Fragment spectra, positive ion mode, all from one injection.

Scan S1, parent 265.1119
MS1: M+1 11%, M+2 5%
  81.045   0.08 = C4H5N2+
  85.029   0.03
  118.087   0.07
  119.090   0.04
  120.091   0.03
  122.071   1.00 = C6H8N3+
  123.075   0.03
  127.039   0.02
  144.048   0.26 = C6H10NOS+
  248.114   0.02
  265.114   0.05 = C12H17N4OS+ precursor
Call: Tentative composition C12H17N4OS+. This spectrum alone may not be enough to confirm it. Estimated probability 0.84. Observed at 1.9 min. Energy setting: 40.

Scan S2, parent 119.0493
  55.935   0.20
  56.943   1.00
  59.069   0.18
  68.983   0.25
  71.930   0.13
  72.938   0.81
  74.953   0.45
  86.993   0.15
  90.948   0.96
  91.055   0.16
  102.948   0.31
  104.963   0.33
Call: Likely inorganic or metal-containing ion. Estimated probability 0.80. The spectrum may be mixed. Observed at 1.9 min. Energy setting: 40.

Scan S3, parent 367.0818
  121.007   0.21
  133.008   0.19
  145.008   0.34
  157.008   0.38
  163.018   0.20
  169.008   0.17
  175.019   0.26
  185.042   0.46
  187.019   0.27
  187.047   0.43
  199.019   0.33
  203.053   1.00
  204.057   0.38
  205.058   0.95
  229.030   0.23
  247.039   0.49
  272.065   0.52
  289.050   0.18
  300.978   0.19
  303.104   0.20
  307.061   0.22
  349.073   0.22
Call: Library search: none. Formula: undetermined. The spectrum may be mixed. Observed at 1.9 min. Energy setting: 40.

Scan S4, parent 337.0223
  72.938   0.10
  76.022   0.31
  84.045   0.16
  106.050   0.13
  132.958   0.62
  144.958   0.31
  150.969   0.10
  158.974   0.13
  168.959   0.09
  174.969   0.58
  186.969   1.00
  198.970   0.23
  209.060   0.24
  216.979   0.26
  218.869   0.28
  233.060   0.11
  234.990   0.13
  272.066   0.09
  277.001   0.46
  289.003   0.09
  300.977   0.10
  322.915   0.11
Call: Likely inorganic or metal-containing ion. Estimated probability 0.80. The spectrum may be mixed. Observed at 1.9 min. Energy setting: 40.

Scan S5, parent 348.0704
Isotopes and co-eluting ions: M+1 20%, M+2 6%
  97.029   0.07 = C5H5O2+
  136.062   1.00
  348.069   0.11 = C10H15N5O7P+ precursor
Call: Likely adenosine 5'-monophosphate, Nc1ncnc2c1ncn2C1OC(COP(=O)(O)O)C(O)C1O (C10H14N5O7P, [M+H]+). Likely class: Purine nucleotides. Estimated probability 0.79. Observed at 1.9 min. Energy setting: 40.
Structure candidates for C10H14N5O7P [M+H]+, most likely first: adenosine 5'-monophosphate, Nc1ncnc2c1ncn2C1OC(COP(=O)(O)O)C(O)C1O, p=0.79; 2'-Adenylic acid, Nc1ncnc2c1ncn2C1OC(CO)C(O)C1OP(=O)(O)O, p=0.05; 3'-AMP, Nc1ncnc2c1ncn2C1OC(CO)C(OP(=O)(O)O)C1O, p=0.04; 7-(5-O-phosphono-ribofuranosyl)-7H-purin-2-amine, N=c1nc2ncn(C3OC(COP(=O)(O)O)C(O)C3O)c2c[nH]1, p=0.03; none of these, p=0.09

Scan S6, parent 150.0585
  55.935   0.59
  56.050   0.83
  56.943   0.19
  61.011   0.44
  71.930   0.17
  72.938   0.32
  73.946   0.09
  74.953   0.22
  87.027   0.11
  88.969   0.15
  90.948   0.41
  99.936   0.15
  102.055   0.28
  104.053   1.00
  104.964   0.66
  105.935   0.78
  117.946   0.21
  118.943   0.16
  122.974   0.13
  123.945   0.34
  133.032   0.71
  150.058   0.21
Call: Likely Methionine, CSCCC(N)C(=O)O (C5H11NO2S, [M+H]+). Some main peaks are unassigned, so the spectrum may be mixed. The spectrum may be mixed. Observed at 1.9 min. Energy setting: 40.

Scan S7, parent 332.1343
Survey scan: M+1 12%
  57.034   0.02
  69.034   0.06 = C4H5O+
  81.034   0.03
  85.029   0.05 = C4H5O2+
  97.029   0.11 = C5H5O2+
  108.081   0.47 = C7H10N+
  109.085   0.03
  123.056   0.47
  124.040   0.04 = C6H6NO2+
  124.076   0.09 = C7H10NO+
  134.060   0.23 = C8H8NO+
  136.062   0.45
  136.075   0.06 = C8H10NO+
  152.071   1.00 = C8H10NO2+
  153.074   0.05
  170.081   0.55 = C8H12NO3+
  216.934   0.09
  216.960   0.05
  254.057   0.02
  300.973   0.03
  314.122   0.19
  332.134   0.75 = C14H22NO8+ precursor
Call: Tentatively Pyridoxine + O-Hex, Cc1ncc(COC2OC(CO)C(O)C(O)C2O)c(CO)c1O or a related isomer (C14H21NO8, [M+H]+). Likely class: Pyridines and derivatives. Estimated probability 0.64. Observed at 1.9 min. Energy setting: 40.
Structure candidates for C14H21NO8 [M+H]+, most likely first: Pyridoxine + O-Hex, Cc1ncc(COC2OC(CO)C(O)C(O)C2O)c(CO)c1O, p=0.23; Cc1ncc(COCC2OC(O)C(O)C(O)C2O)c(CO)c1O, p=0.06; Cc1ncc(COC2(CO)OC(CO)C(O)C2O)c(CO)c1O, p=0.04; none of these, p=0.67

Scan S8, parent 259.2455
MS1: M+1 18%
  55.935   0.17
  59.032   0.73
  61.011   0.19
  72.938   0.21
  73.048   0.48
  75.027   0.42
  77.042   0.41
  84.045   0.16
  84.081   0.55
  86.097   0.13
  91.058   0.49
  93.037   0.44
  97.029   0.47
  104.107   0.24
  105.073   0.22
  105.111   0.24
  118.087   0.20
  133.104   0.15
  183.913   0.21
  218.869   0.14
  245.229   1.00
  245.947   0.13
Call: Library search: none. Formula: undetermined. Observed at 1.9 min. Energy setting: 40.

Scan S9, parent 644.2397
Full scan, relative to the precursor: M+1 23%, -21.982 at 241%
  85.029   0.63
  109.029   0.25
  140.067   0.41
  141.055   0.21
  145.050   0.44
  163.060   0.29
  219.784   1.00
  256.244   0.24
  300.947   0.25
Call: Likely formula C25H38O18 ([M+NH4]+, ion C25H42NO18+). Some main peaks are unassigned, so the spectrum may be mixed. Observed at 1.9 min. Energy setting: 40.

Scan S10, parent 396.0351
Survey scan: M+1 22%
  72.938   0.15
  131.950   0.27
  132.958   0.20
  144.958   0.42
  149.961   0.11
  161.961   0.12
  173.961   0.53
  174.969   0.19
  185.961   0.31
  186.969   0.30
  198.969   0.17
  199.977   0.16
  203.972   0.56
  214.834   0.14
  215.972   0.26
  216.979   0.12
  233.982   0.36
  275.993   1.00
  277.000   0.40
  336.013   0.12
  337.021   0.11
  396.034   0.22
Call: Likely inorganic or metal-containing ion. Estimated probability 0.80. Observed at 1.9 min. Energy setting: 40.

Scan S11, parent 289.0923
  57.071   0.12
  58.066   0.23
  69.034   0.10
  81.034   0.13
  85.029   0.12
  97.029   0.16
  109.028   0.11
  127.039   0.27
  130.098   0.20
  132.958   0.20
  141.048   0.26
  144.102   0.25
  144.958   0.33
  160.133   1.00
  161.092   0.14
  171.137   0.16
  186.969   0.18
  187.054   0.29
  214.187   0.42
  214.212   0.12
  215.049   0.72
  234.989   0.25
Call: Tentative composition C12H17O8+. This scan alone may not settle the call. Some main peaks are unassigned, so the spectrum may be mixed. The spectrum may be mixed. Observed at 1.9 min. Energy setting: 40.

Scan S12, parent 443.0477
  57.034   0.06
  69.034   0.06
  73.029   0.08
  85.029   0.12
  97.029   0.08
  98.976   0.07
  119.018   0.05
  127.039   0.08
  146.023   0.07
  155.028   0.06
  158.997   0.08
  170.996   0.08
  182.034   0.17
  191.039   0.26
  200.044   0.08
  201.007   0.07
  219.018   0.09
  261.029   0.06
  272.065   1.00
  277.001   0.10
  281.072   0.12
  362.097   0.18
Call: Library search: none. Formula: undetermined. Small ions: 127.039 C6H7O3+, 97.029 C5H5O2+, 85.029 C4H5O2+, 73.029 C3H5O2+, 57.034 C3H5O+. The spectrum may be mixed. Observed at 1.9 min. Energy setting: 40.

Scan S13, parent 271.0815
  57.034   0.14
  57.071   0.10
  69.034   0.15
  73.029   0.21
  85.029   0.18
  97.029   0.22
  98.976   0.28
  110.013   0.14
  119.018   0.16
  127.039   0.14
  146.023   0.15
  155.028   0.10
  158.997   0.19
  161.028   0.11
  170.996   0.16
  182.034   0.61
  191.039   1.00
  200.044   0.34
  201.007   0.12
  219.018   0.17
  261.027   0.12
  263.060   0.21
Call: Tentative composition C12H15O7+. Another ion of the same compound would help confirm this. Some main peaks are unassigned, so the spectrum may be mixed. The spectrum may be mixed. Observed at 1.9 min. Energy setting: 40.

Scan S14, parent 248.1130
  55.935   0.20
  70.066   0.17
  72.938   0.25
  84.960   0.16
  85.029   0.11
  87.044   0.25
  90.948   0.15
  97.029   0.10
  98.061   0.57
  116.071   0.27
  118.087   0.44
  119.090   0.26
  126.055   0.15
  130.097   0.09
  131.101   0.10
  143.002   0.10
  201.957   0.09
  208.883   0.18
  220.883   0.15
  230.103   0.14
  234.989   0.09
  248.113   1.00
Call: Tentative composition C10H18NO6+. The spectrum may be mixed. Observed at 2.0 min. Energy setting: 40.

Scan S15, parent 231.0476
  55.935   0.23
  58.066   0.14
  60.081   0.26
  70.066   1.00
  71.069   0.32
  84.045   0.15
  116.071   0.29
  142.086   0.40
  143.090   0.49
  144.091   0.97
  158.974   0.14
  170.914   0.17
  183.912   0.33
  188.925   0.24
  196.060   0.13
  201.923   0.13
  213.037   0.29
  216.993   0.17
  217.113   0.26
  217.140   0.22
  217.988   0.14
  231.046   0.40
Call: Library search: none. Formula: undetermined. Small ions: 84.045 C4H6NO+. Possible markers: 84.045 (glutamate or glutamine fragment). The spectrum may be mixed. Observed at 2.0 min. Energy setting: 40.

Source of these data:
Organism or sample type: Triticum aestivum
Acquired on: Thermo Q Exactive HF-X Orbitrap
Strain: Zhoumai 22
Extract: 80% methanol
Material: grain
Method: positive polarity, C18
Sample: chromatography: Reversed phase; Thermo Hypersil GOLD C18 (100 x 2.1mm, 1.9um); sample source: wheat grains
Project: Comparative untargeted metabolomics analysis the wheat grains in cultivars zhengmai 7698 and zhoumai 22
